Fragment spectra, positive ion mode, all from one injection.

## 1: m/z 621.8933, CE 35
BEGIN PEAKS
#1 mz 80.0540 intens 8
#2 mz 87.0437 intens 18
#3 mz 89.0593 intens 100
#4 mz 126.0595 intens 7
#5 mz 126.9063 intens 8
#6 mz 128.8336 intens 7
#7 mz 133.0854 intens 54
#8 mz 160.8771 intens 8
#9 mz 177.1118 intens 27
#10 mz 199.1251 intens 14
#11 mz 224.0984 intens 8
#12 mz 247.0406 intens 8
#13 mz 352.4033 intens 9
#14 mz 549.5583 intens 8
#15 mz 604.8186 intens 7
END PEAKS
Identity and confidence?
Unassigned. The spectrum may be mixed. RT 314 s.

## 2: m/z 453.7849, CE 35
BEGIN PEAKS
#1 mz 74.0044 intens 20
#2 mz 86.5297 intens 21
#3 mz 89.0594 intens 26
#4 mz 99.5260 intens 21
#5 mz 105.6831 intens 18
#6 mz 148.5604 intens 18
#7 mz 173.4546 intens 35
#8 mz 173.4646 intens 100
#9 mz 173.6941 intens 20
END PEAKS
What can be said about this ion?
Reads as inorganic or metal-containing ion. A better scan would help confirm this. RT 315 s.

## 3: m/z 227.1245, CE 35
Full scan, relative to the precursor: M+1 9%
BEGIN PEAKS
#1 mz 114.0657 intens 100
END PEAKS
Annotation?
Ion formula C8H15N6O2+; adduct and structure open. RT 315 s.
Peak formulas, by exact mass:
- 114.0657 C4H8N3O+

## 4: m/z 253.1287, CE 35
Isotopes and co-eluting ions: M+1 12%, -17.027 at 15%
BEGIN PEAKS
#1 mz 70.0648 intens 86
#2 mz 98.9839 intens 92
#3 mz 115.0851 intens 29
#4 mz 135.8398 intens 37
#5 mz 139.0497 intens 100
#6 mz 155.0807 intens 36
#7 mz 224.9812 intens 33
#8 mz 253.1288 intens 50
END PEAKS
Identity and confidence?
Ion formula probably C11H17N4O3+. A better scan would help confirm this. RT 316 s.
Peak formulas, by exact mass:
- 70.0648 C4H8N+
- 139.0497 C6H7N2O2+
- 155.0807 C7H11N2O2+ (loss of C4H6N2O)
- 253.1288 C11H17N4O3+ (precursor)

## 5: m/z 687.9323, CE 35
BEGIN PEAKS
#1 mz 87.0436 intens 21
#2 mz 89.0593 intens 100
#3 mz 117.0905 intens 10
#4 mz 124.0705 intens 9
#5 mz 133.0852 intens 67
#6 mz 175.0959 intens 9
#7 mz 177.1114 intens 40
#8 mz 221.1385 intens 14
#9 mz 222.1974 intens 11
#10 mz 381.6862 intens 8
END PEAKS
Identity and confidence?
Unknown. The spectrum may be mixed. RT 317 s.

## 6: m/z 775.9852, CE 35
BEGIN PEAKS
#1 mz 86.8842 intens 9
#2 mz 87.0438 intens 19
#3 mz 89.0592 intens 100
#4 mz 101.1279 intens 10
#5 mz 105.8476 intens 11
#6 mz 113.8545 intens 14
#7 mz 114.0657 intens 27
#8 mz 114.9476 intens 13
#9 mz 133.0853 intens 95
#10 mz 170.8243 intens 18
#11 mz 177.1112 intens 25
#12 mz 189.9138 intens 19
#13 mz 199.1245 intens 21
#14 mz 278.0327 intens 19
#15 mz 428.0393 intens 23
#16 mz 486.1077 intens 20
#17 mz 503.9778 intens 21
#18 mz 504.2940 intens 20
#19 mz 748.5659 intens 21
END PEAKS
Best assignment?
Unassigned. The spectrum may be mixed. RT 318 s.

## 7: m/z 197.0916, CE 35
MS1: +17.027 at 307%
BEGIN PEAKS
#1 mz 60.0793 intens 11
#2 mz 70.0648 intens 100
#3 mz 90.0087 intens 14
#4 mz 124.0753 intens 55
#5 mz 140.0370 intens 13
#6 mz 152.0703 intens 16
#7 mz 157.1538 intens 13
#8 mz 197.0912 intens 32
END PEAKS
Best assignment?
C9H13N2O3+; most likely C9H12N2O3 as [M+H]+. No structure assigned. RT 319 s.
Peak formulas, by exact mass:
- 70.0648 C4H8N+
- 124.0753 C7H10NO+ (loss of C2H3NO2)
- 152.0703 C8H10NO2+ (loss of CH3NO)
- 197.0912 C9H13N2O3+ (precursor)

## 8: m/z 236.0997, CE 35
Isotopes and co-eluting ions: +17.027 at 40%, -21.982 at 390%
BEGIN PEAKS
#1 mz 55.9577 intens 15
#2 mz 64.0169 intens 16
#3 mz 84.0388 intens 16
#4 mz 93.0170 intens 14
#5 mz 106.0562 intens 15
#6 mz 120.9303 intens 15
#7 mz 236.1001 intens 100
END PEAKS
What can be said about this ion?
Ion formula C9H15N3NaO3+; adduct and structure open. This ion alone may not settle the call. RT 320 s.

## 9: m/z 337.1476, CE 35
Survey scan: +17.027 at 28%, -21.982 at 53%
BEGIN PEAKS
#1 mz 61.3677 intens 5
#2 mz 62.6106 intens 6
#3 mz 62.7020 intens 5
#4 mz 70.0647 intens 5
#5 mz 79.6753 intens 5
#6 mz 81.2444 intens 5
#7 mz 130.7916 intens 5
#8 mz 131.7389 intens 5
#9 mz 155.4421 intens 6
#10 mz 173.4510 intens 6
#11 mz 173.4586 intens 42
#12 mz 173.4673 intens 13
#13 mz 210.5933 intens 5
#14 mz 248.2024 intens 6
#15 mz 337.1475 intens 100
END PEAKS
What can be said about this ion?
Ion formula C13H22N4NaO5+; adduct and structure open. This ion alone may not settle the call. RT 321 s.

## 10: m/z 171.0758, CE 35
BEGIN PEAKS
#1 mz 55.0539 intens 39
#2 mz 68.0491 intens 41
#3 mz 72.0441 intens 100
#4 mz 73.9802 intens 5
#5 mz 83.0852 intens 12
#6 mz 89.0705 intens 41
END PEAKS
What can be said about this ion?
C7H11N2O3+; most likely C7H10N2O3 as [M+H]+. No structure assigned. The spectrum may be mixed. RT 322 s.
Candidates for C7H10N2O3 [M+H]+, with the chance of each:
- 10% O=C(O)CNC(=O)C1CC=CN1 (in silico)
- 90% none of these
Peak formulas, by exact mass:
- 55.0539 C4H7+
- 68.0491 C4H6N+
- 72.0441 C3H6NO+ (loss of C4H5NO2)
- 83.0852 C6H11+ (loss of CN2O3)
- 89.0705 C3H9N2O+ (loss of C4H2O2)

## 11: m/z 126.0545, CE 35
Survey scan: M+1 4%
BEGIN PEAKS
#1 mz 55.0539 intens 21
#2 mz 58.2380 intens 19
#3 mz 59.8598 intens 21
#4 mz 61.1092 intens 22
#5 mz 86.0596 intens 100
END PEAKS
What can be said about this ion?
Ion formula probably C6H8NO2+. RT 324 s.
Peak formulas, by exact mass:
- 55.0539 C4H7+ (loss of C2HNO2)

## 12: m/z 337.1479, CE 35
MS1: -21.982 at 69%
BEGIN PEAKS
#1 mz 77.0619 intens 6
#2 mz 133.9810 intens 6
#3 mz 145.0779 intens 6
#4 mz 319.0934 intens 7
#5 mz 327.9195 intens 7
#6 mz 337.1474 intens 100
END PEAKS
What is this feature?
Ion formula C13H22N4NaO5+; adduct and structure open. This ion alone may not settle the call. RT 324 s.

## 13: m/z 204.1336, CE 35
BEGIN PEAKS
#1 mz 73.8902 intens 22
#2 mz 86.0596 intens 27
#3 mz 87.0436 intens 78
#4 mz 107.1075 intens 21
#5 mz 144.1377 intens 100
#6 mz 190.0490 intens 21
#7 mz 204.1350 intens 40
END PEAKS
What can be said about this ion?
Ion formula C8H18N3O3+; adduct and structure open. A better scan would help confirm this. RT 325 s.

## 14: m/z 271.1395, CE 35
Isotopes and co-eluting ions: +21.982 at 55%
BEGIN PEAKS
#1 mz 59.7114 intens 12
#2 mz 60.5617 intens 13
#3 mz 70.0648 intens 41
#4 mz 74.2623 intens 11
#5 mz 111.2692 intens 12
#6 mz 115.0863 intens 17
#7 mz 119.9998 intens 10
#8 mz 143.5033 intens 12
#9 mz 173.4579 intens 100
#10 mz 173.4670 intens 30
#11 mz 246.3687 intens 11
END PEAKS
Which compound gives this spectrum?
Ion formula probably C11H19N4O4+. Much of the strong signal is not assigned to this ion. RT 326 s.

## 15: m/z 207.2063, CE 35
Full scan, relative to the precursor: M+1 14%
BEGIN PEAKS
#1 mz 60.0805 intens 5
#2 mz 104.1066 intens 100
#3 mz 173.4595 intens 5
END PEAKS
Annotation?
Ion formula probably C10H27N2O2+. RT 326 s.
Peak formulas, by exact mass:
- 60.0805 C3H10N+
- 104.1066 C5H14NO+

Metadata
Source: Homo sapiens
Mass spectrometer: Obitrap ID-X Tribrid
Study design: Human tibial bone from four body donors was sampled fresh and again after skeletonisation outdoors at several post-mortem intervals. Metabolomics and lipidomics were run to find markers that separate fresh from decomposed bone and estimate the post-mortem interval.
Sample: decomposition stage: Fresh; time: 2-10 days (fresh, pre-placement); method: HILIC, positive ESI, metabolomics; clinical group: deceased body donor; material: tibial bone
Title: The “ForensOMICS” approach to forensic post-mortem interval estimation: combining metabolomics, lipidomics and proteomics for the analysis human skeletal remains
